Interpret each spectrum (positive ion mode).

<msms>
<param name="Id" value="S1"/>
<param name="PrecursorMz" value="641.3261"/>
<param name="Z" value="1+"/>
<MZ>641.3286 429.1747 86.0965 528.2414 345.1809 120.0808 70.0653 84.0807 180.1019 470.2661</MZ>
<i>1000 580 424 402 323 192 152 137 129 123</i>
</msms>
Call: Small ions: 120.0808 C8H10N+, 86.0965 C5H12N+, 84.0807 C5H10N+, 70.0653 C4H8N+. Possible markers: 120.0808 (phenylalanine immonium), 86.0965 (leucine or isoleucine immonium), 84.0807 (lysine or pipecolate immonium). Tentative formulas, best first: C31H49N2O12+ (score 0.11, explains 96%). Retention 2.8 min.

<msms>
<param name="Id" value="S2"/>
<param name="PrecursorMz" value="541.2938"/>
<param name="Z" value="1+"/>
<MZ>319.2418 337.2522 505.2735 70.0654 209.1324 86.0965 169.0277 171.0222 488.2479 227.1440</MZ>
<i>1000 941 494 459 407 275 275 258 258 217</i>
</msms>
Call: Precursor loses 2 H2O to 505.2735. Tentative formulas, best first: C27H45N2O7S+ (score 0.53, explains 93%). Assuming C27H45N2O7S+: peaks explained: 505.2735 C27H41N2O5S+, 488.2479 C27H38NO5S+, 227.1440 C16H19O+, 86.0965 C5H12N+, 70.0654 C4H8N+. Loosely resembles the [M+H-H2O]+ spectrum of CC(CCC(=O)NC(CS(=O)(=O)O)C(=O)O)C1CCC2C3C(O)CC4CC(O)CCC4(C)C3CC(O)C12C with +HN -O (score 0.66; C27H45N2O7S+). Retention 2.8 min.

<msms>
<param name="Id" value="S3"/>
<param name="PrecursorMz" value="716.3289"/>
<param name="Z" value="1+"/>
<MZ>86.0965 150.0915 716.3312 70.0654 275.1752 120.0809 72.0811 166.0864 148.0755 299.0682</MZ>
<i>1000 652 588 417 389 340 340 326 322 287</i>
<ion>"C5H12N+" "C9H12NO+" "C38H46N5O9+ precursor" "C4H8N+" "C16H23N2O2+" "C8H10N+" "C4H10N+" "C9H12NO2+" "C9H10NO+" ""</ion>
</msms>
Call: Best ion formula, uncertain: C38H46N5O9+. (p = 0.61). Retention 2.8 min.

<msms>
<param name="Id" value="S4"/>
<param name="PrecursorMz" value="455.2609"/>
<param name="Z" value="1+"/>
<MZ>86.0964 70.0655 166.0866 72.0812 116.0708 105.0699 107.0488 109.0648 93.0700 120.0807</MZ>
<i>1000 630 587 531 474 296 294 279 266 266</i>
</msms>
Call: Small ions: 120.0807 C8H10N+, 116.0708 C5H10NO2+, 109.0648 C7H9O+, 105.0699 C8H9+, 93.0700 C7H9+, 86.0964 C5H12N+, 72.0812 C4H10N+, 70.0655 C4H8N+. Possible markers: 120.0807 (phenylalanine immonium), 86.0964 (leucine or isoleucine immonium), 70.0655 (proline immonium). Retention 2.9 min.

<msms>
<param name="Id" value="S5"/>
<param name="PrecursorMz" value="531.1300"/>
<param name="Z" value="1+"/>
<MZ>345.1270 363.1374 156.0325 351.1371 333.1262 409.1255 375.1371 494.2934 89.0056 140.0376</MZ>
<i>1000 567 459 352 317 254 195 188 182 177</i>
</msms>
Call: Not annotated. Retention 2.9 min.

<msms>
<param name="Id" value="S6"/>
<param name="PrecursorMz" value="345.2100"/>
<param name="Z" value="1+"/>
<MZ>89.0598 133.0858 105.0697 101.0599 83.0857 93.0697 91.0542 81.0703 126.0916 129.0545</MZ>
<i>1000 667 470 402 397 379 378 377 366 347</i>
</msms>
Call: Small ions: 126.0916 C7H12NO+, 105.0697 C8H9+, 101.0599 C5H9O2+, 93.0697 C7H9+, 91.0542 C7H7+, 89.0598 C4H9O2+, 83.0857 C6H11+, 81.0703 C6H9+. Possible markers: 91.0542 (benzyl or tropylium), 89.0598 (polyethylene glycol unit). Retention 2.9 min.

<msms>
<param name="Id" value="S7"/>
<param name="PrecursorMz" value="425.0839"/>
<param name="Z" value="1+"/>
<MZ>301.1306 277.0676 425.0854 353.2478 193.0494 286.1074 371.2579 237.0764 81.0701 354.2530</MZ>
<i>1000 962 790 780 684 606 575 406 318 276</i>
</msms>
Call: Small ions: 81.0701 C6H9+. Retention 2.9 min.

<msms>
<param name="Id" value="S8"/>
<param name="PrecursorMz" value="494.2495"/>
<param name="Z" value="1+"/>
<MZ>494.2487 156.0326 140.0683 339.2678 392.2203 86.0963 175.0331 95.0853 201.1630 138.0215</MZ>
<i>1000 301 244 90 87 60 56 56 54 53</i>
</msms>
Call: Small ions: 95.0853 C7H11+, 86.0963 C5H12N+. Possible markers: 86.0963 (leucine or isoleucine immonium). Retention 3.1 min.

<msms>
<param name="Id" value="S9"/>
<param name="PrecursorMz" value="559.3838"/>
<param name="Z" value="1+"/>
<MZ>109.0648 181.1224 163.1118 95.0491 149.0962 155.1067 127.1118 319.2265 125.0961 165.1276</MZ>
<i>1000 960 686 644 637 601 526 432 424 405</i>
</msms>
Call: Small ions: 165.1276 C11H17O+, 163.1118 C11H15O+, 155.1067 C9H15O2+, 149.0962 C10H13O+, 127.1118 C8H15O+, 125.0961 C8H13O+, 109.0648 C7H9O+, 95.0491 C6H7O+. Tentative formulas, best first: C31H51N4O5+ (score 0.13, explains 100%). Retention 3.1 min.

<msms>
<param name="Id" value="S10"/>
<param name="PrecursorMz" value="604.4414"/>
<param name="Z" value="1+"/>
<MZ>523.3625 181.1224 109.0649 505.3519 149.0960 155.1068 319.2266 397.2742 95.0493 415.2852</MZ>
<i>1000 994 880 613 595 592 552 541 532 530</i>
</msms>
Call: Small ions: 155.1068 C9H15O2+, 149.0960 C10H13O+, 109.0649 C7H9O+, 95.0493 C6H7O+. Retention 3.1 min.

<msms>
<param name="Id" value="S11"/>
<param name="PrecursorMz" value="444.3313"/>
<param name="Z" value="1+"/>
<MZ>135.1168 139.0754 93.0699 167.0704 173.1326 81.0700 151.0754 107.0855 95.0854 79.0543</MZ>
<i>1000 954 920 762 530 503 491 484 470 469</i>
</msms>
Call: Tentative formulas, best first: C24H46NO6+ (score 0.84, explains 96%). Assuming C24H46NO6+: assigned ions: 173.1326 C13H17+, 167.0704 C9H11O3+, 151.0754 C9H11O2+, 139.0754 C8H11O2+, 135.1168 C10H15+, 107.0855 C8H11+, 95.0854 C7H11+, 93.0699 C7H9+, 81.0700 C6H9+, 79.0543 C6H7+. Retention 3.5 min.

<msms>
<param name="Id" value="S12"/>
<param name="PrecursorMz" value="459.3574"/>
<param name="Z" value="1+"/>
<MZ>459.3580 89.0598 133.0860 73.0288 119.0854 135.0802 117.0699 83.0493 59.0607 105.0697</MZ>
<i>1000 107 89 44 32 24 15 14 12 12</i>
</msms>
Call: Small ions: 133.0860 C6H13O3+, 119.0854 C9H11+, 117.0699 C9H9+, 105.0697 C8H9+, 89.0598 C4H9O2+, 83.0493 C5H7O+, 73.0288 C3H5O2+, 59.0607 C2H7N2+. Possible markers: 133.0860 (polyethylene glycol unit), 89.0598 (polyethylene glycol unit). Retention 3.6 min.

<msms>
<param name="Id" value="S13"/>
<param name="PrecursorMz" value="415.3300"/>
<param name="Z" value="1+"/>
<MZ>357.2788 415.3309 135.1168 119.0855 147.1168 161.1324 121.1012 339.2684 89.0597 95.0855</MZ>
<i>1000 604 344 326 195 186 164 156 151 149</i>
<ion>"C24H37O2+ (C2H6N2 lost)" "C26H43N2O2+ precursor" "C10H15+" "C9H11+" "C11H15+" "C12H17+" "C9H13+" "C24H35O+ (C2H8N2O lost)" "" "C7H11+"</ion>
</msms>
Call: Best ion formula, uncertain: C26H43N2O2+. This scan alone may not settle the call. (p = 0.77). Retention 3.7 min.

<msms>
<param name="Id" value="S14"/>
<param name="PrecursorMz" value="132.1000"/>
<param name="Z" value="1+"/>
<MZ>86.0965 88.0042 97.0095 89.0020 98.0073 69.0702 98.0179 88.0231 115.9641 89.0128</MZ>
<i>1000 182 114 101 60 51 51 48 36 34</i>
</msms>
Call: Small ions: 86.0965 C5H12N+. Possible markers: 86.0965 (leucine or isoleucine immonium). Retention 3.8 min.

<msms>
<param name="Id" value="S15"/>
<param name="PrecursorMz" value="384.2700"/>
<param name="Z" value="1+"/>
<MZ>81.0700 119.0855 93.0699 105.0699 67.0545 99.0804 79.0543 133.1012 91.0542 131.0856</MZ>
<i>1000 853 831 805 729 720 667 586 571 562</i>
<ion>"C6H9+" "C9H11+" "C7H9+" "C8H9+" "C5H7+" "C6H11O+" "C6H7+" "C10H13+" "C7H7+" "C10H11+"</ion>
</msms>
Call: Best ion formula, uncertain: C19H39NNaO5+. This ion alone may not settle the call. (p = 0.65). Retention 3.9 min.

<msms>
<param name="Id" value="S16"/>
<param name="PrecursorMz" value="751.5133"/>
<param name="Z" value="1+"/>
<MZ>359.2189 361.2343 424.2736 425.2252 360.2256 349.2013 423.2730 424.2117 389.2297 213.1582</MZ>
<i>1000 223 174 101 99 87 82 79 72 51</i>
<ion>"C20H32NaO4+" "C20H34NaO4+" "" "" "" "C20H29O5+" "" "" "C21H34NaO5+" ""</ion>
</msms>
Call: Likely formula C22H36O4 ([2M+Na]+, ion C44H72NaO8+). This ion alone may not settle the call. (p = 0.74). Retention 4.0 min.

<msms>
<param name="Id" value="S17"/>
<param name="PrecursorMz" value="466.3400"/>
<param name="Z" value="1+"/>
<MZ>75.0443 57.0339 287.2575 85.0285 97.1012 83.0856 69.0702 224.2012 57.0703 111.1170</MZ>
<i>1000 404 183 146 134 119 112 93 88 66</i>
<ion>"C3H7O2+" "C3H5O+" "C17H35O3+ (C6H13NO5 lost)" "C4H5O2+" "C7H13+" "C6H11+" "C5H9+" "C14H26NO+" "C4H9+" "C8H15+"</ion>
</msms>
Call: Best ion formula, uncertain: C23H48NO8+. (p = 0.70). Retention 4.3 min.

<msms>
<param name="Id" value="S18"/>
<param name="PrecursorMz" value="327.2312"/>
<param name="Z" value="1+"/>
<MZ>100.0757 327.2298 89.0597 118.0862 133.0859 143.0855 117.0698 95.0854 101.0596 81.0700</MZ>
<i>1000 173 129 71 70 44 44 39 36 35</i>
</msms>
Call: Best ion formula, uncertain: C22H31O2+. Some main peaks are unassigned, so the spectrum may be mixed. Retention 4.6 min.

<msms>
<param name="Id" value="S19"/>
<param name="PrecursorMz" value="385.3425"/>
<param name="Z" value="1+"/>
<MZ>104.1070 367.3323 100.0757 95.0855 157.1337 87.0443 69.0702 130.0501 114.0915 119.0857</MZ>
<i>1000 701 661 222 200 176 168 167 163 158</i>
<ion>"C5H14NO+" "C22H43N2O2+ (H2O lost)" "C5H10NO+" "C7H11+" "C8H17N2O+" "C4H7O2+" "C5H9+" "C5H8NO3+" "C6H12NO+" "C9H11+"</ion>
</msms>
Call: Likely formula C22H44N2O3 ([M+H]+, ion C22H45N2O3+). Class: Carboxylic acids and derivatives. This scan alone may not settle the call. (p = 0.82). Retention 4.8 min.

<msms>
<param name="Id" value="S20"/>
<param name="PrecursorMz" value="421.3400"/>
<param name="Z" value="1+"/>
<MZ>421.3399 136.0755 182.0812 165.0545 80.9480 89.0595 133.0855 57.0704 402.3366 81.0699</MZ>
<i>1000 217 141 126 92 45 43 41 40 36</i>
<ion>"C23H46N2NaO3+ precursor" "C8H10NO+" "" "" "" "" "" "C4H9+" "" "C6H9+"</ion>
</msms>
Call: Likely formula C23H46N2O3 ([M+Na]+, ion C23H46N2NaO3+). This ion alone may not settle the call. (p = 0.74). Retention 5.0 min.

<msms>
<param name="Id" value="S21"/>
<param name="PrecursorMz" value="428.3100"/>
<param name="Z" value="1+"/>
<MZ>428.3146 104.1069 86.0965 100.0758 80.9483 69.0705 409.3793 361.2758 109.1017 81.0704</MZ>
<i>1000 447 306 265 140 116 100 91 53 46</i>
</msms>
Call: Small ions: 109.1017 C8H13+, 104.1069 C5H14NO+, 100.0758 C5H10NO+, 86.0965 C5H12N+, 81.0704 C6H9+, 69.0705 C5H9+. Possible markers: 104.1069 (choline), 86.0965 (leucine or isoleucine immonium). Tentative formulas, best first: C22H42N3O5+ (score 0.15, explains 69%). Retention 5.2 min.

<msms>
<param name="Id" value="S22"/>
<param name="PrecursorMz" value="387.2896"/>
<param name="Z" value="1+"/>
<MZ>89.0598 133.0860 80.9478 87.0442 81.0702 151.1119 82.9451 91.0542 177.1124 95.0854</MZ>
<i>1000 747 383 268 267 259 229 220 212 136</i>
<ion>"" "" "" "C4H7O2+" "C6H9+" "C10H15O+" "" "C7H7+" "" "C7H11+"</ion>
</msms>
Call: Best ion formula, uncertain: C25H39O3+. (p = 0.59). Retention 5.3 min.

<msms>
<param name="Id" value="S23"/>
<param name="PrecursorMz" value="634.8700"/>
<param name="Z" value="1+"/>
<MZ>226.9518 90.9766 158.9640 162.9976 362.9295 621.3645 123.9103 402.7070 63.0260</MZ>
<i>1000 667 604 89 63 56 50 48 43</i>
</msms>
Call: Likely inorganic or metal-containing ion. (p = 0.80). Retention 7.4 min.

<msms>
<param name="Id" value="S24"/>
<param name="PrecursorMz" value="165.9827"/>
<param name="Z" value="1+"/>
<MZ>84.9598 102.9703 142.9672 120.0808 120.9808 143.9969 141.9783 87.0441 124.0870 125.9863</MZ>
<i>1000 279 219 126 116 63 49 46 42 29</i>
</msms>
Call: Likely inorganic or metal-containing ion. (p = 0.80). Retention 9.1 min.

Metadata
Source given for the study: environmental samples
MS platform: Q Exactive
Preparation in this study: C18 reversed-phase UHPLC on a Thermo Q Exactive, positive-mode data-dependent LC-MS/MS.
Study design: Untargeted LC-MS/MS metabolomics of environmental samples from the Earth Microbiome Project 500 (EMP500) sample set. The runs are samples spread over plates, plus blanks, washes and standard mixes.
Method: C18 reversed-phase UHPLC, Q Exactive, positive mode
Study: EMP 500 Metabolomics
MassIVE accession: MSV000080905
